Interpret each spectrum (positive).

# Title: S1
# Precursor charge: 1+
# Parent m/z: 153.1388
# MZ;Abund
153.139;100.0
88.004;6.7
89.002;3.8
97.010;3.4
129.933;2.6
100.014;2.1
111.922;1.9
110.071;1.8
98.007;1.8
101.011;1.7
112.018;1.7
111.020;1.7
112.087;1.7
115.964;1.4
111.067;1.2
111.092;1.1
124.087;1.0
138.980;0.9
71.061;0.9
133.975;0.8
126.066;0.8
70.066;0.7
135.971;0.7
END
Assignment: Ion formula probably C9H17N2+. This scan alone may not settle the call. Observed at 7.4 min.

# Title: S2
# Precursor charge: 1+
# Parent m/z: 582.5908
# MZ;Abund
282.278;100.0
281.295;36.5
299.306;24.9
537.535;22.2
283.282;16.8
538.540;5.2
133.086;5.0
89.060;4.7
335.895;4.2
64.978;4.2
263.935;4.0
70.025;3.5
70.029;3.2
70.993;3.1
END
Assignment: Ion formula probably C36H76N3O2+. Confidence 0.58. Observed at 7.4 min.
Fragment ions: 281.295 = C18H37N2+; 282.278 = C18H36NO+; 299.306 = C18H39N2O+; 537.535 = C34H69N2O2+ (C2H7N lost)
Candidates for C36H72N2O2 [M+NH4]+, with the chance of each: N-[2-(hexadecanoylamino)ethyl]octadecanamide, CCCCCCCCCCCCCCCCCC(=O)NCCNC(=O)CCCCCCCCCCCCCCC 0.16; none of these 0.84

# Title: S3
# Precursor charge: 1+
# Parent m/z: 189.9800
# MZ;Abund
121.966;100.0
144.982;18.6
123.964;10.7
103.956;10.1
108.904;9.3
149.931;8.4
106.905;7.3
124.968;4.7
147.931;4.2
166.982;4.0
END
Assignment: Reads as inorganic or metal-containing ion. Confidence 0.80. Observed at 7.4 min.

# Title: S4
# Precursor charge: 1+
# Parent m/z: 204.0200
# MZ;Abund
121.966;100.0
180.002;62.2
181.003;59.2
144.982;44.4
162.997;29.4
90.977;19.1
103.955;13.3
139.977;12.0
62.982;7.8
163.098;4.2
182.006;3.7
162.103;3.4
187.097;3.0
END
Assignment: Reads as metal adduct ion. Confidence 0.71. Observed at 7.4 min.

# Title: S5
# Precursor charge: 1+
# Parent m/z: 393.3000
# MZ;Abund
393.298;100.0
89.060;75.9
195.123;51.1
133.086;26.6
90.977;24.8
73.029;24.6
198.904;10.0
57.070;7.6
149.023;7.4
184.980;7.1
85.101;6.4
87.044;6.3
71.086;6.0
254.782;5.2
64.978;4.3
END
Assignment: Ion formula probably C22H42NaO4+. Confidence 0.51. Observed at 7.4 min.
Fragment ions: 57.070 = C4H9+; 71.086 = C5H11+; 73.029 = C3H5O2+; 85.101 = C6H13+; 87.044 = C4H7O2+; 393.298 = C22H42NaO4+ precursor

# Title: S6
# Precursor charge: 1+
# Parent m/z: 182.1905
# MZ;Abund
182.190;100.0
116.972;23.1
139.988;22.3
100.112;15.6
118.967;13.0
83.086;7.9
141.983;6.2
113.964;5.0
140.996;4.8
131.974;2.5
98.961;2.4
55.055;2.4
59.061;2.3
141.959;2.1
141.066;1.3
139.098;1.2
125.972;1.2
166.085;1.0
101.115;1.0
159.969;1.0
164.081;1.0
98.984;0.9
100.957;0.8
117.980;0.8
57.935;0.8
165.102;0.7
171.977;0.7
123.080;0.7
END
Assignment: Ion formula C12H24N+; adduct and structure open. Observed at 7.4 min.

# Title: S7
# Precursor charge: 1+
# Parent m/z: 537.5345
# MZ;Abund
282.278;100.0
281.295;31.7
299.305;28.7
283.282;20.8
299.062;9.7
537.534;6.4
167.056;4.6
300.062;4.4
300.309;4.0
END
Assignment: Tentatively N-[2-(hexadecanoylamino)ethyl]hexadecanamide, CCCCCCCCCCCCCCCC(=O)NCCNC(=O)CCCCCCCCCCCCCCC or a related isomer (C34H68N2O2, [M+H]+). Class: Fatty Acyls. This scan alone may not settle the call. Confidence 0.60. Observed at 7.5 min.
Fragment ions: 281.295 = C18H37N2+; 282.278 = C18H36NO+; 299.305 = C18H39N2O+; 537.534 = C34H69N2O2+ precursor
Candidates for C34H68N2O2 [M+H]+, with the chance of each: N-[2-(hexadecanoylamino)ethyl]hexadecanamide, CCCCCCCCCCCCCCCC(=O)NCCNC(=O)CCCCCCCCCCCCCCC 0.60; none of these 0.40

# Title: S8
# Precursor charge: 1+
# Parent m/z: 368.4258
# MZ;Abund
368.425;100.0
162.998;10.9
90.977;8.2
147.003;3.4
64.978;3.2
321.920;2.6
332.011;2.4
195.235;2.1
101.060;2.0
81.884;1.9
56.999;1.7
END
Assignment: Ion formula probably C25H54N+. Observed at 7.5 min.

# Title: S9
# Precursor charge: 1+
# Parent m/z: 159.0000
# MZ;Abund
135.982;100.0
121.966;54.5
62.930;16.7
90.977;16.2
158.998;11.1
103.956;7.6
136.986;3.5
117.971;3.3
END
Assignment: Reads as inorganic or metal-containing ion. Confidence 0.80. Observed at 7.5 min.

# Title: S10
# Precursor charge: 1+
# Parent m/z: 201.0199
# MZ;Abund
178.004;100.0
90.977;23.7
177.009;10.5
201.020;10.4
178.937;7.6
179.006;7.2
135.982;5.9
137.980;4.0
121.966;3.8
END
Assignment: Probably not a sample metabolite as such: iron adduct ion, FeC7H13O3+. This scan alone may not settle the call. Confidence 0.93. Observed at 7.5 min.

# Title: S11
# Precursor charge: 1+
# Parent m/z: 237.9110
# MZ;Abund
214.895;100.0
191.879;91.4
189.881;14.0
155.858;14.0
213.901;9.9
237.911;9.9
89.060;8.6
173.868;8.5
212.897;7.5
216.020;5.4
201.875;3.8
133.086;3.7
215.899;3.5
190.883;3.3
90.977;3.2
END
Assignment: Reads as inorganic or metal-containing ion. Confidence 0.80. Observed at 7.5 min.

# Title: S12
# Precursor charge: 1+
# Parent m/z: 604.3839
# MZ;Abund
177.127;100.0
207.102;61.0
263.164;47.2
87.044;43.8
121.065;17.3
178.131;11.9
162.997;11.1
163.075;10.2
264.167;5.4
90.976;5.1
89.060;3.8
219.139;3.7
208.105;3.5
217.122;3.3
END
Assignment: [M+NH4]+ of C34H50O8, probably Cc1cc(CCC(=O)OCCOCCOCCOC(=O)CCc2cc(C)c(O)c(C(C)(C)C)c2)cc(C(C)(C)C)c1O. Class: Benzene and substituted derivatives. Confidence 0.85. Observed at 7.6 min.
Fragment ions: 87.044 = C4H7O2+; 121.065 = C8H9O+; 163.075 = C10H11O2+; 177.127 = C12H17O+ (*Cc1cc(C)c(O)c(C(C)(C)C)c1); 207.102 = C12H15O3+; 263.164 = C16H23O3+ (*CCOC(=O)CCc1cc(C)c(O)c(C(C)(C)C)c1)
Candidates for C34H50O8 [M+NH4]+, with the chance of each: Cc1cc(CCC(=O)OCCOCCOCCOC(=O)CCc2cc(C)c(O)c(C(C)(C)C)c2)cc(C(C)(C)C)c1O 0.85; none of these 0.15

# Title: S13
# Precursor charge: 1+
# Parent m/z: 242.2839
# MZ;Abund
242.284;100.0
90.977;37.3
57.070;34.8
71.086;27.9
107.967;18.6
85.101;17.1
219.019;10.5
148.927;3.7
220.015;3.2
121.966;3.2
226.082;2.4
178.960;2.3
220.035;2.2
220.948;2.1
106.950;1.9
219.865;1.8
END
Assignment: Ion formula C16H36N+; adduct and structure open. Class: Organonitrogen compounds. Confidence 1.00. Observed at 7.6 min.
Fragment ions: 57.070 = C4H9+; 71.086 = C5H11+; 85.101 = C6H13+; 242.284 = C16H36N+ precursor

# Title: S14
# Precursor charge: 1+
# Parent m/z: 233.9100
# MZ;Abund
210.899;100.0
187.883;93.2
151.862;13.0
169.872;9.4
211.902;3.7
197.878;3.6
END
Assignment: Reads as inorganic or metal-containing ion. Confidence 0.80. Observed at 7.6 min.

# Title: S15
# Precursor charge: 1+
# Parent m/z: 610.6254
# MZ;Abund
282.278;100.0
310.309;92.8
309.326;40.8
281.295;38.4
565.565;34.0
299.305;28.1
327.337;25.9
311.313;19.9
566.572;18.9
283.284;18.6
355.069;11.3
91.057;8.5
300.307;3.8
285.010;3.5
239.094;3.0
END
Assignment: Ranked ion formulas (unconfirmed): C38H80N3O2+ (69% of fragment height). Losses from the precursor: C2H7N to 565.565. Observed at 7.6 min.

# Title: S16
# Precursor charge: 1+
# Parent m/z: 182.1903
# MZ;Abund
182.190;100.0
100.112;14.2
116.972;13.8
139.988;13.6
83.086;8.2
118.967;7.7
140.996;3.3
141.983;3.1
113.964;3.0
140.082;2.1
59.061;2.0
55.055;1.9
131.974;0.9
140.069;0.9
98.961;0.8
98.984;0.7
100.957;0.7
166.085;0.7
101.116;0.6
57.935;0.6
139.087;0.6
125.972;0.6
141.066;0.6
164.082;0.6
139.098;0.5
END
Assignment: Ion formula C12H24N+; adduct and structure open. Observed at 7.6 min.

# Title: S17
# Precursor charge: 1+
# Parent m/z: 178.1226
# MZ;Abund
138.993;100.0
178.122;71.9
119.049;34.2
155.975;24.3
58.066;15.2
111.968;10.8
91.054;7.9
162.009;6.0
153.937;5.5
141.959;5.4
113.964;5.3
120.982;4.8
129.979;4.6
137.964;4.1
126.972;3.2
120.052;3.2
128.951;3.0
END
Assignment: Ion formula C11H16NO+; adduct and structure open. This scan alone may not settle the call. Much of the strong signal is not assigned to this ion. Observed at 7.7 min.

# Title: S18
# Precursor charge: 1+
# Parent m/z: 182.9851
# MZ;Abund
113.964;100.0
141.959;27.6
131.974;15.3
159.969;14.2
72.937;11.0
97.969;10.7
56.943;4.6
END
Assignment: Reads as inorganic or metal-containing ion. Confidence 0.80. Observed at 7.7 min.

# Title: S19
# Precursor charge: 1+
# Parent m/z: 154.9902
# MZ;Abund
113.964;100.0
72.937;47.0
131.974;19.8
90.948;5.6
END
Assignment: Reads as inorganic or metal-containing ion. Confidence 0.80. Observed at 7.7 min.

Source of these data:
Acquired on: Q Exactive
Run type: blank
Project: ONR RatStudy
